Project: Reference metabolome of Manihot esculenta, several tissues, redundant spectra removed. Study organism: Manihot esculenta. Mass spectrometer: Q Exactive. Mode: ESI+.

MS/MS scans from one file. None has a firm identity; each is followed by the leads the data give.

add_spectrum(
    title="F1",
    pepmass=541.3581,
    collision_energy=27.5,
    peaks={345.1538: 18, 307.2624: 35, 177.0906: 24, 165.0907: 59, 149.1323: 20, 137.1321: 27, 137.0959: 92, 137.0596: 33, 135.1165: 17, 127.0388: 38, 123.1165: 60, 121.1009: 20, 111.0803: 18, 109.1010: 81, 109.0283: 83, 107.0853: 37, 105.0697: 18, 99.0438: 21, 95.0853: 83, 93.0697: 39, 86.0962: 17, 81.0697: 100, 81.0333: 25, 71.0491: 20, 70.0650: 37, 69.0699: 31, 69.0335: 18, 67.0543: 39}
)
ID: Low-mass fragments fit 149.1323 C11H17+, 137.1321 C10H17+, 137.0959 C9H13O+, 137.0596 C8H9O2+, 135.1165 C10H15+, 127.0388 C6H7O3+, 123.1165 C9H15+, 121.1009 C9H13+, 111.0803 C7H11O+, 109.1010 C8H13+, 109.0283 C6H5O2+, 107.0853 C8H11+, 105.0697 C8H9+, 99.0438 C5H7O2+, 95.0853 C7H11+, 93.0697 C7H9+, 86.0962 C5H12N+, 81.0697 C6H9+, 81.0333 C5H5O+, 71.0491 C4H7O+, 70.0650 C4H8N+, 69.0699 C5H9+, 69.0335 C4H5O+, 67.0543 C5H7+. Commonly read as 86.0962 (leucine or isoleucine immonium), 70.0650 (proline immonium), though other structures fit. No formula scored well. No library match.

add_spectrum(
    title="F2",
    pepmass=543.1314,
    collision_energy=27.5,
    peaks={543.1311: (100, "precursor"), 468.3849: 1, 381.0775: (10, "C15H18NaO10+"), 363.0691: (1, "C15H16NaO9+"), 344.7038: 1, 295.7283: 1, 211.9970: 1, 192.8291: 1, 109.1436: 1}
)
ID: Best ion formula, uncertain: C21H28NaO15+. Estimated probability 0.80.

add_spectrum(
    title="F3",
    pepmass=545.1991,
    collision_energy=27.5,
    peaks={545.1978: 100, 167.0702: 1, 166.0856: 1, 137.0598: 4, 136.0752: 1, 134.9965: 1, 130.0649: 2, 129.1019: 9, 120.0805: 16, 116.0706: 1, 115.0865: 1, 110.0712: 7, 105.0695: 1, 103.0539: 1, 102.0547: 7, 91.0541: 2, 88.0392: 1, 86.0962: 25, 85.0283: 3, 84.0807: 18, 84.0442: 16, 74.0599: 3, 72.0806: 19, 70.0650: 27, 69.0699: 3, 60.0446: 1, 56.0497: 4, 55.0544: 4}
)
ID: Low-mass fragments fit 137.0598 C8H9O2+, 136.0752 C8H10NO+, 130.0649 C9H8N+, 129.1019 C6H13N2O+, 120.0805 C8H10N+, 110.0712 C5H8N3+, 102.0547 C4H8NO2+, 91.0541 C7H7+, 86.0962 C5H12N+, 85.0283 C4H5O2+, 84.0807 C5H10N+, 84.0442 C4H6NO+, 74.0599 C3H8NO+, 72.0806 C4H10N+, 70.0650 C4H8N+, 69.0699 C5H9+, 56.0497 C3H6N+, 55.0544 C4H7+. Commonly read as 120.0805 (phenylalanine immonium), 110.0712 (histidine immonium), 86.0962 (leucine or isoleucine immonium), though other structures fit. No formula scored well. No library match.

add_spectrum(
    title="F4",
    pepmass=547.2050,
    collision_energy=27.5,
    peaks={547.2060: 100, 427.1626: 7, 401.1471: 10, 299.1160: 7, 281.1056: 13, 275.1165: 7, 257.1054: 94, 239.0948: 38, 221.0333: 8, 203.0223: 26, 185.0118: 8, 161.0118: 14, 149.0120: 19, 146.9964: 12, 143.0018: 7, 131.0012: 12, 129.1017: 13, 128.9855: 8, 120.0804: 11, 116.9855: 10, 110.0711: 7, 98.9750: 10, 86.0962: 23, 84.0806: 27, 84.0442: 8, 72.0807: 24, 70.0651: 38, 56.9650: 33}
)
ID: Precursor loses C6H10O4 to 401.1471. Low-mass fragments fit 129.1017 C6H13N2O+, 120.0804 C8H10N+, 110.0711 C5H8N3+, 86.0962 C5H12N+, 84.0806 C5H10N+, 84.0442 C4H6NO+, 72.0807 C4H10N+, 70.0651 C4H8N+. Commonly read as 86.0962 (leucine or isoleucine immonium), 84.0806 (lysine or pipecolate immonium), 70.0651 (proline immonium), though other structures fit. No formula scored well. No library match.

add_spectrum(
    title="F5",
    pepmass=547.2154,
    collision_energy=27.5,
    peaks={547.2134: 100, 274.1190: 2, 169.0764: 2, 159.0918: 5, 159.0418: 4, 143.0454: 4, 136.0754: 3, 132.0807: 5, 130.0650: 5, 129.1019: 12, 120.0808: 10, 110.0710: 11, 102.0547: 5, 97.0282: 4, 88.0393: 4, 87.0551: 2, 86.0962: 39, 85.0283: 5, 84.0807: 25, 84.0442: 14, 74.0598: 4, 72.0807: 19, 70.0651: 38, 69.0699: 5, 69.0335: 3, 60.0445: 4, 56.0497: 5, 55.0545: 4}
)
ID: Low-mass fragments fit 159.0918 C10H11N2+, 143.0454 C5H7N2O3+, 136.0754 C8H10NO+, 132.0807 C9H10N+, 130.0650 C9H8N+, 129.1019 C6H13N2O+, 120.0808 C8H10N+, 110.0710 C5H8N3+, 102.0547 C4H8NO2+, 97.0282 C5H5O2+, 88.0393 C3H6NO2+, 87.0551 C3H7N2O+, 86.0962 C5H12N+, 85.0283 C4H5O2+, 84.0807 C5H10N+, 84.0442 C4H6NO+, 74.0598 C3H8NO+, 72.0807 C4H10N+, 70.0651 C4H8N+, 69.0699 C5H9+, 69.0335 C4H5O+, 60.0445 C2H6NO+, 56.0497 C3H6N+, 55.0545 C4H7+. Commonly read as 120.0808 (phenylalanine immonium), 110.0710 (histidine immonium), 86.0962 (leucine or isoleucine immonium), though other structures fit. No formula scored well. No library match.

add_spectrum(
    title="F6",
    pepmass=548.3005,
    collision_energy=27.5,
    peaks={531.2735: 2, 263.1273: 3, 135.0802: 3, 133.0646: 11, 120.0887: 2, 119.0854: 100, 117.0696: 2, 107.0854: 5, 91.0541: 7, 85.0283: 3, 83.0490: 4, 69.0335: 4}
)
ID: Tentative formulas, best first: C33H42NO6+, score 0.86. Assuming C33H42NO6+: fragments: 133.0646 C9H9O+, 119.0854 C9H11+, 107.0854 C8H11+, 91.0541 C7H7+, 83.0490 C5H7O+, 69.0335 C4H5O+. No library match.

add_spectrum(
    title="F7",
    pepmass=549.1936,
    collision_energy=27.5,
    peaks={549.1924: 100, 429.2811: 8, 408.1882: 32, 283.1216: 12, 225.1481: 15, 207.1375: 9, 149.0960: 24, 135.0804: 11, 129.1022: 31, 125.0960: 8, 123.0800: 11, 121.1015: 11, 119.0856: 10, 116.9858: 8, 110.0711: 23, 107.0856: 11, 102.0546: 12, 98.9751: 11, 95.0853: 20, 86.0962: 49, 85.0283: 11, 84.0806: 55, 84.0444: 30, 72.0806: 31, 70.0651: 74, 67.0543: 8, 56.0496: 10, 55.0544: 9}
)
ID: Low-mass fragments fit 149.0960 C10H13O+, 135.0804 C9H11O+, 129.1022 C6H13N2O+, 125.0960 C8H13O+, 123.0800 C8H11O+, 121.1015 C9H13+, 119.0856 C9H11+, 110.0711 C5H8N3+, 107.0856 C8H11+, 102.0546 C4H8NO2+, 95.0853 C7H11+, 86.0962 C5H12N+, 85.0283 C4H5O2+, 84.0806 C5H10N+, 84.0444 C4H6NO+, 72.0806 C4H10N+, 70.0651 C4H8N+, 67.0543 C5H7+, 56.0496 C3H6N+, 55.0544 C4H7+. Commonly read as 110.0711 (histidine immonium), 86.0962 (leucine or isoleucine immonium), 84.0806 (lysine or pipecolate immonium), though other structures fit. No formula scored well. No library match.

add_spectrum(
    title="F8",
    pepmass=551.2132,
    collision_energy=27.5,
    peaks={551.2138: (34, "precursor"), 491.2894: 21, 388.1494: (15, "C19H22N3O6+"), 342.1441: (13, "C18H20N3O4+"), 314.1494: (17, "C17H20N3O3+"), 188.0704: 4, 179.0811: (11, "C9H11N2O2+"), 151.0866: (9, "C8H11N2O+"), 146.0596: (4, "C9H8NO+"), 137.0598: (8, "C8H9O2+"), 136.0755: (92, "C8H10NO+"), 131.0488: (4, "C9H7O+"), 129.1019: (12, "C6H13N2O+"), 120.0804: (8, "C8H10N+"), 119.0490: (16, "C8H7O+"), 110.0710: (9, "C5H8N3+"), 109.0644: (5, "C7H9O+"), 105.0697: 4, 103.0538: (4, "C8H7+"), 96.0442: (7, "C5H6NO+"), 91.0541: (29, "C7H7+"), 86.0963: (25, "C5H12N+"), 85.0281: 4, 84.0807: (22, "C5H10N+"), 84.0442: (11, "C4H6NO+"), 72.0807: (15, "C4H10N+"), 70.0651: (100, "C4H8N+"), 69.0697: 4}
)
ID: Best ion formula, uncertain: C28H31N4O8+. Estimated probability 0.58.

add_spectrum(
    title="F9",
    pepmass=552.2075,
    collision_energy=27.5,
    peaks={355.1167: (11, "C20H19O6+"), 343.1166: (20, "C19H19O6+"), 337.1061: 5, 325.1061: (23, "C19H17O5+"), 307.0956: 12, 297.1116: 4, 293.0799: (14, "C18H13O4+"), 292.0723: 6, 283.0959: (5, "C17H15O4+"), 278.0575: 3, 265.0853: (16, "C17H13O3+"), 250.0616: 7, 237.0904: (7, "C16H13O2+"), 234.0665: 5, 233.0592: (7, "C16H9O2+"), 222.0672: 4, 207.0645: (9, "C11H11O4+"), 205.0647: (8, "C15H9O+"), 201.0540: (9, "C12H9O3+"), 175.0744: 4, 173.0593: (4, "C11H9O2+"), 137.0594: (100, "C8H9O2+"), 122.0359: 5, 91.0539: 3, 86.0962: 4, 85.0282: (11, "C4H5O2+"), 84.0807: 4, 70.0650: 7}
)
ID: Tentatively Aegineoside, COc1cc(C2Oc3c(OC)cc(C=CC(=O)O)cc3C2CO)ccc1OC1OC(CO)C(O)C(O)C1O or a related isomer (C26H30O12, [M+NH4]+). Estimated probability 0.51.

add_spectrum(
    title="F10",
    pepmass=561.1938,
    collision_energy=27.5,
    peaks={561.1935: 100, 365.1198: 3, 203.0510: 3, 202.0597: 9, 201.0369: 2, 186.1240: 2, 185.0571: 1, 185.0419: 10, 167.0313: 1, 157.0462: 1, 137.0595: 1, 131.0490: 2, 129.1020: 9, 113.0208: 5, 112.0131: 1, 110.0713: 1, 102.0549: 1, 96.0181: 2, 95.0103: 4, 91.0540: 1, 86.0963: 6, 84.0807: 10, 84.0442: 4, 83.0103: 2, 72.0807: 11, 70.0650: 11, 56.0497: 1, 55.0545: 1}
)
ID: Low-mass fragments fit 129.1020 C6H13N2O+, 110.0713 C5H8N3+, 102.0549 C4H8NO2+, 91.0540 C7H7+, 86.0963 C5H12N+, 84.0807 C5H10N+, 84.0442 C4H6NO+, 72.0807 C4H10N+, 70.0650 C4H8N+, 56.0497 C3H6N+, 55.0545 C4H7+. Commonly read as 86.0963 (leucine or isoleucine immonium), 84.0807 (lysine or pipecolate immonium), 84.0442 (glutamate or glutamine fragment), though other structures fit. No formula scored well. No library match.

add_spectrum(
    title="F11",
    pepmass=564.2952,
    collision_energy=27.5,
    peaks={413.1946: (6, "C24H29O6+"), 279.1227: (6, "C15H19O5+"), 135.0801: 2, 133.0646: (100, "C9H9O+"), 123.0803: (7, "C8H11O+"), 119.0854: (24, "C9H11+"), 111.0439: 3, 107.0854: (6, "C8H11+"), 105.0696: (9, "C8H9+"), 91.0540: 2, 83.0489: 2, 79.0540: 2}
)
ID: Best ion formula, uncertain: C33H42NO7+. Estimated probability 0.52.

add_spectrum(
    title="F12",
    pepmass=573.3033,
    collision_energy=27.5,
    peaks={393.2368: 4, 314.2769: 5, 313.2728: (100, "C19H37O3+"), 239.2365: 2, 155.0101: (20, "C3H8O5P+"), 123.1166: 3, 116.9946: 4, 109.1015: (8, "C8H13+"), 109.0281: (8, "C6H5O2+"), 98.9839: (62, "H4O4P+"), 97.1009: (5, "C7H13+"), 95.0853: (21, "C7H11+"), 85.1010: (18, "C6H13+"), 83.0854: (11, "C6H11+"), 81.0696: (15, "C6H9+"), 81.0334: (8, "C5H5O+"), 71.0854: (34, "C5H11+"), 69.0698: (11, "C5H9+"), 67.0542: (13, "C5H7+"), 57.0701: (55, "C4H9+"), 57.0337: (12, "C3H5O+"), 55.0545: (8, "C4H7+"), 53.0025: 2}
)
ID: Likely the lipid LPI 16:0 (C25H49O12P, [M+H]+). Estimated probability 0.79.

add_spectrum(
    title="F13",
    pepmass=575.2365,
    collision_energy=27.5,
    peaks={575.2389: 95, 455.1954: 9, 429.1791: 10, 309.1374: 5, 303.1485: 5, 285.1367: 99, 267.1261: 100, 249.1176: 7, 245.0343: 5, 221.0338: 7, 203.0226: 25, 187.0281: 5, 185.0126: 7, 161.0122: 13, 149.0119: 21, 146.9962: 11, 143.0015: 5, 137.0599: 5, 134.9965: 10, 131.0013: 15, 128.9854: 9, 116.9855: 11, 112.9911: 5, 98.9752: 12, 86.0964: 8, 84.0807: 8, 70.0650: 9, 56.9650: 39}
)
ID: Precursor loses C6H10O4 to 429.1791. Low-mass fragments fit 86.0964 C5H12N+, 84.0807 C5H10N+, 70.0650 C4H8N+. No formula scored well. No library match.

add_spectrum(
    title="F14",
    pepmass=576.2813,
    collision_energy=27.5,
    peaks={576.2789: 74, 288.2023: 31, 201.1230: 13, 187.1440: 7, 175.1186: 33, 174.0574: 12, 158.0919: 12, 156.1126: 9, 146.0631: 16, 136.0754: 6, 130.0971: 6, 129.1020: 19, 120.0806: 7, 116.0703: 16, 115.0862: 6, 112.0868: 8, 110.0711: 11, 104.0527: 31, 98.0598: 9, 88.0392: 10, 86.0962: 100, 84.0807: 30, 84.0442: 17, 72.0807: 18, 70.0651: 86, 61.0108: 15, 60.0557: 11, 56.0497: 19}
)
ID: Low-mass fragments fit 158.0919 C6H12N3O2+, 156.1126 C7H14N3O+, 136.0754 C8H10NO+, 130.0971 C5H12N3O+, 129.1020 C6H13N2O+, 120.0806 C8H10N+, 116.0703 C5H10NO2+, 115.0862 C5H11N2O+, 112.0868 C5H10N3+, 110.0711 C5H8N3+, 98.0598 C5H8NO+, 88.0392 C3H6NO2+, 86.0962 C5H12N+, 84.0807 C5H10N+, 84.0442 C4H6NO+, 72.0807 C4H10N+, 70.0651 C4H8N+, 56.0497 C3H6N+. Commonly read as 86.0962 (leucine or isoleucine immonium), 84.0807 (lysine or pipecolate immonium), 84.0442 (glutamate or glutamine fragment), though other structures fit. No formula scored well. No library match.

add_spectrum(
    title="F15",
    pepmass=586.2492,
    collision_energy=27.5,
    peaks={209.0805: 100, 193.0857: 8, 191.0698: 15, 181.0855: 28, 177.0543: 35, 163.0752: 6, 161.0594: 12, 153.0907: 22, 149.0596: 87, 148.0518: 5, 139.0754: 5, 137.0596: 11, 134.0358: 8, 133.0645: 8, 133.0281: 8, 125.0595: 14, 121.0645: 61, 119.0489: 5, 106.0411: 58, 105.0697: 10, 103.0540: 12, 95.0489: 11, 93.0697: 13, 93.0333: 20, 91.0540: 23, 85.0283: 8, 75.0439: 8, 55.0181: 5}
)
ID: Tentative formulas, best first: C27H40NO13+, score 0.85. The first would be C27H36O13 as [M+NH4]+. Assuming C27H40NO13+: fragments: 209.0805 C11H13O4+, 193.0857 C11H13O3+, 191.0698 C11H11O3+, 181.0855 C10H13O3+, 177.0543 C10H9O3+, 163.0752 C10H11O2+, 161.0594 C10H9O2+, 153.0907 C9H13O2+, 149.0596 C9H9O2+, 139.0754 C8H11O2+, 137.0596 C8H9O2+, 133.0645 C9H9O+, 133.0281 C8H5O2+, 125.0595 C7H9O2+, 121.0645 C8H9O+, 119.0489 C8H7O+, 105.0697 C8H9+, 103.0540 C8H7+, 95.0489 C6H7O+, 93.0697 C7H9+, 93.0333 C6H5O+, 91.0540 C7H7+, 85.0283 C4H5O2+, 75.0439 C3H7O2+, 55.0181 C3H3O+. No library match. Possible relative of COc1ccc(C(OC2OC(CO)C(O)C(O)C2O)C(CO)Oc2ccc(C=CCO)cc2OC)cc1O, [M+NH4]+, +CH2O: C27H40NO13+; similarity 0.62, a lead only.

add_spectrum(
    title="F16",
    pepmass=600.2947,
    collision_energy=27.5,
    peaks={600.2941: (12, "precursor"), 368.2251: (7, "C20H34NO3S+"), 308.0903: 21, 293.2102: (12, "C18H29O3+"), 275.1999: (28, "C18H27O2+"), 233.0583: 10, 179.0480: 58, 162.0216: (43, "C5H8NO3S+"), 145.1009: (9, "C11H13+"), 144.0111: (17, "C5H6NO2S+"), 142.0319: (10, "C6H8NOS+"), 133.1008: (9, "C10H13+"), 131.0853: (9, "C10H11+"), 121.0645: (7, "C8H9O+"), 119.0853: (9, "C9H11+"), 116.0162: (33, "C4H6NOS+"), 107.0853: (9, "C8H11+"), 105.0696: (13, "C8H9+"), 95.0852: (11, "C7H11+"), 93.0696: (15, "C7H9+"), 91.0540: (11, "C7H7+"), 84.0442: (21, "C4H6NO+"), 81.0697: (18, "C6H9+"), 79.0541: (11, "C6H7+"), 76.0214: (100, "C2H6NS+"), 69.0698: (10, "C5H9+"), 67.0543: (13, "C5H7+"), 58.9951: (20, "C2H3S+")}
)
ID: Best ion formula, uncertain: C28H46N3O9S+. Estimated probability 0.86.

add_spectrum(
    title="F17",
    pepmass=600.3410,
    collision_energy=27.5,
    peaks={565.3047: (14, "C27H49O10S+"), 357.2990: (44, "C21H41O4+"), 339.2889: (100, "C21H39O3+"), 283.2623: (17, "C18H35O2+"), 265.2517: (90, "C18H33O+"), 247.2413: (41, "C18H31+"), 149.1321: (24, "C11H17+"), 135.1165: (52, "C10H15+"), 123.1163: (15, "C9H15+"), 121.1009: (73, "C9H13+"), 111.1168: (13, "C8H15+"), 111.0807: (11, "C7H11O+"), 109.1009: (42, "C8H13+"), 107.0854: (43, "C8H11+"), 97.1010: (54, "C7H13+"), 97.0647: (13, "C6H9O+"), 95.0853: (79, "C7H11+"), 93.0697: (48, "C7H9+"), 85.1011: (13, "C6H13+"), 83.0853: (77, "C6H11+"), 81.0697: (93, "C6H9+"), 79.0540: (38, "C6H7+"), 71.0853: (19, "C5H11+"), 69.0698: (100, "C5H9+"), 67.0542: (77, "C5H7+"), 57.0701: (36, "C4H9+"), 57.0336: (17, "C3H5O+"), 55.0545: (72, "C4H7+")}
)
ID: Tentatively the lipid SQMG 18:1 (C27H50O11S, [M+NH4]+). Estimated probability 0.57.

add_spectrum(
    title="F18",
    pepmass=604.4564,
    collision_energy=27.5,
    peaks={291.1949: (97, "C18H27O3+"), 273.1853: (23, "C18H25O2+"), 179.1058: (23, "C11H15O2+"), 147.0807: (21, "C10H11O+"), 145.1013: (23, "C11H13+"), 131.0854: (23, "C10H11+"), 125.0961: (26, "C8H13O+"), 123.0803: (24, "C8H11O+"), 121.1011: (33, "C9H13+"), 119.0853: (35, "C9H11+"), 117.0698: (14, "C9H9+"), 111.0441: (11, "C6H7O2+"), 107.0855: (38, "C8H11+"), 107.0489: (23, "C7H7O+"), 105.0698: (44, "C8H9+"), 97.1013: (43, "C7H13+"), 95.0856: (22, "C7H11+"), 95.0490: (48, "C6H7O+"), 93.0696: (51, "C7H9+"), 91.0539: (26, "C7H7+"), 83.0853: (33, "C6H11+"), 83.0491: (28, "C5H7O+"), 81.0697: (100, "C6H9+"), 79.0541: (59, "C6H7+"), 69.0699: (14, "C5H9+"), 67.0543: (56, "C5H7+"), 55.0546: (80, "C4H7+"), 55.0181: (21, "C3H3O+")}
)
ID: Likely formula C36H58O6 ([M+NH4]+, ion C36H62NO6+). Estimated probability 0.80.

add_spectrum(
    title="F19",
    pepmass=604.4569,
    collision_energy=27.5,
    peaks={295.2262: (100, "C18H31O3+"), 293.2108: (26, "C18H29O3+"), 277.2156: (60, "C18H29O2+"), 275.1997: (34, "C18H27O2+"), 165.1271: (55, "C11H17O+"), 149.0962: (14, "C10H13O+"), 147.1165: (14, "C11H15+"), 133.1004: (11, "C10H13+"), 121.1010: (12, "C9H13+"), 119.0853: (14, "C9H11+"), 113.0959: (35, "C7H13O+"), 107.0857: (23, "C8H11+"), 107.0489: (20, "C7H7O+"), 105.0697: (28, "C8H9+"), 95.0853: (40, "C7H11+"), 95.0489: (21, "C6H7O+"), 93.0697: (35, "C7H9+"), 91.0540: (32, "C7H7+"), 85.1011: (49, "C6H13+"), 83.0854: (8, "C6H11+"), 83.0489: (8, "C5H7O+"), 81.0697: (37, "C6H9+"), 81.0332: (15, "C5H5O+"), 79.0539: (32, "C6H7+"), 69.0699: (21, "C5H9+"), 67.0543: (43, "C5H7+"), 57.0702: (30, "C4H9+"), 55.0546: (30, "C4H7+")}
)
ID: Likely formula C36H58O6 ([M+NH4]+, ion C36H62NO6+). Estimated probability 0.85.
